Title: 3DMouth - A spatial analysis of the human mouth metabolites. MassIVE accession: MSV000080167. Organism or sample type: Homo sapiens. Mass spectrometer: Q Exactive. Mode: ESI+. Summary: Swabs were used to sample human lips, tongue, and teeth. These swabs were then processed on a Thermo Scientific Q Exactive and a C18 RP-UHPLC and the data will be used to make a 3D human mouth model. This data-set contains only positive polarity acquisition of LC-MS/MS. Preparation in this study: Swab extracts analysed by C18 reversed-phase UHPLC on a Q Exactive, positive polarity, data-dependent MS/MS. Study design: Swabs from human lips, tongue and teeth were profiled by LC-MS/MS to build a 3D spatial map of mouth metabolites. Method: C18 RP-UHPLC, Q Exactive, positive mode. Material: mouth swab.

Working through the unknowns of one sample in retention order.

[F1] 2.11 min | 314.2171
{89.0602, 501} <C4H9O2+>
{103.0757, 748} <C5H11O2+>
{104.0790, 46}
{108.0684, 51}
{123.0918, 999}
{124.0954, 80}
{133.0859, 321} <C6H13O3+>
{147.1015, 210} <C7H15O3+>
{149.0708, 233}
{166.0973, 58}
{177.1120, 84}
{297.1904, 315} <C13H29O7+>
{298.1937, 53}
Best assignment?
Likely formula C13H28O7 ([M+NH4]+, ion C13H32NO7+).
Ranked candidates for C13H28O7 [M+NH4]+: hexaethylene glycol monomethyl ether, COCCOCCOCCOCCOCCOCCO: 0.50; not listed: 0.50

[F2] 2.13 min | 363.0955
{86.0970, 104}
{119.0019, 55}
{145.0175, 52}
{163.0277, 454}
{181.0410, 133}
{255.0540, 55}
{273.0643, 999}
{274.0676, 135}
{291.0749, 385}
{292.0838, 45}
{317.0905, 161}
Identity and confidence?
Losses from the precursor: CH2O2 to 317.0905. Low-mass fragments fit 86.0970 C5H12N+. Formula candidates: C16H19N4O2S2+, score 0.22; C18H14F3N2O3+, score 0.08.

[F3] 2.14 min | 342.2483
{87.0447, 451} <C4H7O2+>
{89.0602, 907} <C4H9O2+>
{103.0394, 455} <C4H7O3+>
{103.0758, 999} <C5H11O2+>
{117.0550, 261} <C5H9O3+>
{123.0933, 200}
{133.0861, 658} <C6H13O3+>
{147.1020, 261} <C7H15O3+>
{149.0709, 694}
{153.1026, 269}
{192.0767, 331}
{193.0999, 207}
{213.0244, 245}
{214.0252, 290}
{215.0244, 210}
{255.1382, 299}
{297.1902, 839} <C13H29O7+>
{342.2487, 243} <C15H36NO7+ (precursor)>
Which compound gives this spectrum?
Likely formula C15H32O7 ([M+NH4]+, ion C15H36NO7+). A better scan would help confirm this.

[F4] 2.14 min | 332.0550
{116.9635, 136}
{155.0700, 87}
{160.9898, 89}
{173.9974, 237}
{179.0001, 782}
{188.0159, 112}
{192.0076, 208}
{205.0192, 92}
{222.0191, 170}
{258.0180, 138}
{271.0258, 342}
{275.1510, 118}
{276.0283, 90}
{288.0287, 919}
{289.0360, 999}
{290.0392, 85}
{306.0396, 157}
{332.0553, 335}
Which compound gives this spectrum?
Likely iron adduct ion: FeC12H20O7+.

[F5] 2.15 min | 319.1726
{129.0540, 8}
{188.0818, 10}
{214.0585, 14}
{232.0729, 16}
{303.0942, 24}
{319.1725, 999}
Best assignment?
Tentative composition C13H28NaO7+. Another ion of the same compound would help confirm this.

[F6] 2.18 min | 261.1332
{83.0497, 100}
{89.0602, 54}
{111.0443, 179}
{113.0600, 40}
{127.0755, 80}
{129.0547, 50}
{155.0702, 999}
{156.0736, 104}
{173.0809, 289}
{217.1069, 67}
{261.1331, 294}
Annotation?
Likely magnesium adduct ion: MgC12H19N3O2+.

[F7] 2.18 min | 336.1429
{145.0737, 21}
{188.0822, 19} <C10H10N3O+>
{214.0586, 132} <C9H9N3NaO2+>
{215.0625, 16}
{319.1165, 37} <C16H16N4NaO2+>
{320.1257, 10}
{336.1429, 999} <C16H19N5NaO2+ (precursor)>
Best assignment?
Likely formula C16H19N5O2 ([M+Na]+, ion C16H19N5NaO2+).

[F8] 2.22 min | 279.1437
{83.0497, 66} <C5H7O+>
{89.0602, 156} <C4H9O2+>
{101.0601, 81} <C5H9O2+>
{111.0443, 194} <C6H7O2+>
{129.0548, 84} <C6H9O3+>
{151.0965, 130} <C6H15O4+>
{155.0703, 588}
{156.0736, 58}
{173.0809, 999}
{174.0843, 102}
{217.1075, 58} <C10H17O5+>
{219.0764, 44}
{261.1332, 285} <C12H21O6+>
{262.1368, 48}
Which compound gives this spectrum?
[M+H]+ of C12H22O7; a weak lead is O=C(CCCCC(=O)OCCOCCO)OCCO or something close to it. Likely class: Fatty Acyls.
Ranked candidates for C12H22O7 [M+H]+: O=C(CCCCC(=O)OCCOCCO)OCCO: 0.27; 6-[2-[2-(2-hydroxyethoxy)ethoxy]ethoxy]-6-oxohexanoic acid, O=C(O)CCCCC(=O)OCCOCCOCCO: 0.03; not listed: 0.70

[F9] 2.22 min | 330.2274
{76.0771, 71} <C3H10NO+>
{81.0712, 94} <C6H9+>
{84.0821, 70} <C5H10N+>
{116.1073, 999} <C6H14NO+>
{117.1117, 66}
{123.0926, 44}
{123.1170, 291} <C9H15+>
{174.0002, 86}
{192.0108, 130}
{203.0238, 70}
{204.0109, 67}
{222.0184, 885}
{262.0175, 68}
{288.0333, 87}
{314.0448, 116}
{330.2269, 392} <C17H32NO5+ (precursor)>
What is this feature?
Likely formula C17H31NO5 ([M+H]+, ion C17H32NO5+). A better scan would help confirm this.
Ranked candidates for C17H31NO5 [M+H]+: COCCN1C(C)(C)CC(OC(=O)CCCC(=O)O)CC1(C)C (in silico): 0.08; COCCN1C(C)(C)CC(OC(=O)CCC(=O)OC)CC1(C)C (in silico): 0.06; not listed: 0.86

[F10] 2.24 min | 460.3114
{87.0454, 98} <C4H7O2+>
{89.0602, 999} <C4H9O2+>
{90.0642, 43}
{103.0404, 44} <C4H7O3+>
{133.0860, 837} <C6H13O3+>
{134.0907, 40}
{177.1121, 371} <C8H17O4+>
{415.2527, 314} <C18H39O10+>
What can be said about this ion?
[M+NH4]+ of C20H42O10; best candidate, uncertain: PEG-10EO, CCOCCOCCOCCOCCOCCOCCOCCOCCOCCO.
Ranked candidates for C20H42O10 [M+NH4]+: PEG-10EO, CCOCCOCCOCCOCCOCCOCCOCCOCCOCCO: 0.55; not listed: 0.45

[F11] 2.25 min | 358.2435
{89.0602, 762} <C4H9O2+>
{103.0757, 999} <C5H11O2+ (piece *CCOCCOC)>
{104.0790, 61}
{133.0860, 540} <C6H13O3+>
{134.0894, 41}
{147.1015, 394} <C7H15O3+ (piece *CCOCCOCCOC)>
{177.1121, 161} <C8H17O4+>
{341.2167, 347} <C15H33O8+>
{342.2203, 87}
Identity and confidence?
Likely COCCOCCOCCOCCOCCOCCOCCO (C15H32O8, [M+NH4]+).
Ranked candidates for C15H32O8 [M+NH4]+: COCCOCCOCCOCCOCCOCCOCCO: 0.76; not listed: 0.24

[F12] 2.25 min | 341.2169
{89.0602, 872} <C4H9O2+>
{90.0635, 43}
{103.0758, 999} <C5H11O2+>
{104.0791, 58}
{133.0860, 448} <C6H13O3+>
{147.1015, 234} <C7H15O3+>
{177.1123, 70} <C8H17O4+>
What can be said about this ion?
[M+H]+ of C15H32O8; a weak lead is COCCOCCOCCOCCOCCOCCOCCO or something close to it.
Ranked candidates for C15H32O8 [M+H]+: COCCOCCOCCOCCOCCOCCOCCO: 0.41; not listed: 0.59

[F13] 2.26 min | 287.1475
{114.0918, 28} <C6H12NO+>
{158.1198, 73}
{179.0002, 84}
{214.0586, 580} <C9H9N3NaO2+>
{215.0625, 67}
{287.1477, 999} <C13H20N4NaO2+ (precursor)>
Annotation?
Tentative composition C13H20N4NaO2+. Another ion of the same compound would help confirm this.

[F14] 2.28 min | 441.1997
{140.0702, 29}
{293.1429, 57} <C17H17N4O+>
{319.1167, 208}
{320.1233, 31}
{368.8148, 9}
{441.2011, 999} <C23H26N6NaO2+ (precursor)>
Identity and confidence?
Likely formula C23H26N6O2 ([M+Na]+, ion C23H26N6NaO2+). Another ion of the same compound would help confirm this.

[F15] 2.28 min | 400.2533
{87.0454, 149} <C4H7O2+>
{89.0602, 824} <C4H9O2+>
{101.0614, 171} <C5H9O2+>
{103.0407, 135} <C4H7O3+>
{103.0758, 999} <C5H11O2+>
{123.0935, 154}
{129.0558, 94} <C6H9O3+>
{133.0860, 798} <C6H13O3+>
{140.0694, 60}
{147.1018, 333} <C7H15O3+>
{149.0730, 166}
{167.1208, 110}
{177.1126, 303} <C8H17O4+>
{193.0992, 100}
{314.1656, 96}
{327.2068, 167}
{341.2172, 478} <C15H33O8+>
{355.2009, 92} <C15H31O9+>
What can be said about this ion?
Likely formula C17H34O9 ([M+NH4]+, ion C17H38NO9+). A better scan would help confirm this.
